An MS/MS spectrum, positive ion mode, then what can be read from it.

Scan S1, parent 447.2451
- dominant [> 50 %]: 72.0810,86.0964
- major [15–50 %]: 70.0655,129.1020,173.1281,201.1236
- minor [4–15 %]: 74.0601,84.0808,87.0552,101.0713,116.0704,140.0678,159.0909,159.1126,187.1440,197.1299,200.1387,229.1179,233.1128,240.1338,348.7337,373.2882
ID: C19H35N4O8+; most likely C19H34N4O8 as [M+H]+. No structure assigned. This scan alone may not settle the call. Retention 94 s.
Possible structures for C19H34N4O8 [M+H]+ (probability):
- 0.12 CCC(C)C(N)C(=O)NC(C(=O)NC(C(=O)NC(CC(=O)O)C(=O)O)C(C)C)C(C)O (in silico)
- 0.88 other

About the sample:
Species: Mus musculus
Acquired on: Q Exactive
Study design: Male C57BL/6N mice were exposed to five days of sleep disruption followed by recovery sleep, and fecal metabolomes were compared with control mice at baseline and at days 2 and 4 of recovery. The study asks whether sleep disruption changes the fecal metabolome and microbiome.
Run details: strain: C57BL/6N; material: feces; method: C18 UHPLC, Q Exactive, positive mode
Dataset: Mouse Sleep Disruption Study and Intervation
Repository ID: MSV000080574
